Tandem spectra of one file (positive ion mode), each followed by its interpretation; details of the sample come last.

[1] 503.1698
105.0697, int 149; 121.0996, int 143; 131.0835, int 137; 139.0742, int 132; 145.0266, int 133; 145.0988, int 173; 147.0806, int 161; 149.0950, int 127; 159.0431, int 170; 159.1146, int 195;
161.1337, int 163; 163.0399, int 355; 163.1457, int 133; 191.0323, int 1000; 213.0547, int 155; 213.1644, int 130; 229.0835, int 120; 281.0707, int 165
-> Fragments with one fitting formula: 105.0697 C8H9+. RT = 11.1 min

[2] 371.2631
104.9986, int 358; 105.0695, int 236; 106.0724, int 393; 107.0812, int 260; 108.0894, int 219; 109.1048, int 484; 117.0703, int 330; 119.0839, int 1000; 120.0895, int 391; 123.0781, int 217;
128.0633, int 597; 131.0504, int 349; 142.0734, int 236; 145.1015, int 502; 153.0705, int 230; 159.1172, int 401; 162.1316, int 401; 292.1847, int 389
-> Fragments with one fitting formula: 159.1172 C12H15+, 145.1015 C11H13+, 117.0703 C9H9+, 105.0695 C8H9+. RT = 11.1 min

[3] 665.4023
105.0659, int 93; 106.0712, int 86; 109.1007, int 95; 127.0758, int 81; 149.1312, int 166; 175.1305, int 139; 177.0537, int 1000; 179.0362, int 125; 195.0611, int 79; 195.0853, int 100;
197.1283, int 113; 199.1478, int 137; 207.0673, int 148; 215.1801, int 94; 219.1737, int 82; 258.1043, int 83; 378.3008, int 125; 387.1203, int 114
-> Tentative composition C40H57O8+. RT = 11.1 min.
Peak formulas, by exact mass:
219.1737 C15H23O+
215.1801 C16H23+
199.1478 C15H19+
195.0853 C7H15O6+
177.0537 C10H9O3+
149.1312 C11H17+
127.0758 C7H11O2+
109.1007 C8H13+

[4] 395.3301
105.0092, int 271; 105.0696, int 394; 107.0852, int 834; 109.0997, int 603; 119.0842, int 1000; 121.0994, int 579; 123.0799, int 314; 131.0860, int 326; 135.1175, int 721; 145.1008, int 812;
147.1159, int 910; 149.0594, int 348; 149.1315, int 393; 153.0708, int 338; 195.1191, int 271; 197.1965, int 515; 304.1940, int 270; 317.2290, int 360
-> Candidate ion formulas, none certain: C28H43O+, score 0.76. If C28H43O+: fragments: 149.1315 C11H17+, 147.1159 C11H15+, 145.1008 C11H13+, 135.1175 C10H15+, 131.0860 C10H11+, 123.0799 C8H11O+, 119.0842 C9H11+, 109.0997 C8H13+, 107.0852 C8H11+, 105.0696 C8H9+. RT = 11.1 min

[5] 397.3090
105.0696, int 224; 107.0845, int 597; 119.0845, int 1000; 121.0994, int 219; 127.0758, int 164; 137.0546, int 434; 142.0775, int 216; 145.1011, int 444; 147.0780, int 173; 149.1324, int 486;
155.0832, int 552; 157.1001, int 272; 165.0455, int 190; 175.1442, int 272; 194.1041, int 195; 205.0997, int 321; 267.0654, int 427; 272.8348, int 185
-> Tentative composition C27H41O2+. The call may need more than this one scan. RT = 11.2 min.
Peak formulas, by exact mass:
205.0997 C16H13+ (loss of C11H28O2)
157.1001 C12H13+
149.1324 C11H17+
145.1011 C11H13+
127.0758 C7H11O2+
119.0845 C9H11+
107.0845 C8H11+
105.0696 C8H9+

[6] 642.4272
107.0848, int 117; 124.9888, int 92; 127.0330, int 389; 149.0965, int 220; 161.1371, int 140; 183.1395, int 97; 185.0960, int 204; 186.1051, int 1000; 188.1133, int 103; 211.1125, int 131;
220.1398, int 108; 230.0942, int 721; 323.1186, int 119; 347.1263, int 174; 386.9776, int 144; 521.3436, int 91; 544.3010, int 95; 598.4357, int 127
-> Losses from the precursor: CO2 to 598.4357. Fragments with one fitting formula: 149.0965 C10H13O+. RT = 11.2 min

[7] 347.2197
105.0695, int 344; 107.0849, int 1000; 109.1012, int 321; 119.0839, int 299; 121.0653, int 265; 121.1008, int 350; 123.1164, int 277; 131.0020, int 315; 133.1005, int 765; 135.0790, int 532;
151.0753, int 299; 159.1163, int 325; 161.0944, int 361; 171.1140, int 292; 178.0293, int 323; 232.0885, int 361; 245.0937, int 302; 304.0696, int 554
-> Ion C21H31O4+, likely [M+H]+ of C21H30O4; structure open. RT = 11.2 min.
Peak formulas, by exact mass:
161.0944 C11H13O+ (loss of C10H18O3)
159.1163 C12H15+ (loss of C9H16O4)
151.0753 C9H11O2+ (loss of C12H20O2)
135.0790 C9H11O+
123.1164 C9H15+
121.0653 C8H9O+
119.0839 C9H11+
109.1012 C8H13+
107.0849 C8H11+
105.0695 C8H9+

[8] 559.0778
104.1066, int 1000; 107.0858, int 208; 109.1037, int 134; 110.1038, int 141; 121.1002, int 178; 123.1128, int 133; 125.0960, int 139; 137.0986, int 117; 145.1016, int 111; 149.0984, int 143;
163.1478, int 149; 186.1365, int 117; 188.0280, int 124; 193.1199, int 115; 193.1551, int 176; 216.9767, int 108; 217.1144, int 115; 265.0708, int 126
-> Fragments with one fitting formula: 163.1478 C12H19+, 145.1016 C11H13+, 107.0858 C8H11+, 104.1066 C5H14NO+. RT = 11.3 min

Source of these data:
Species: Oldenlandia diffusa
Acquired on: 6545 Q-TOF LC/MS
Preparation in this study: 50% ethanol extract; LC-Q-TOF (Agilent 6545), positive ion mode, data-dependent acquisition.
Material: herbal medicine (traditional Chinese medicine) extract
Extract: 50% ethanol
Title: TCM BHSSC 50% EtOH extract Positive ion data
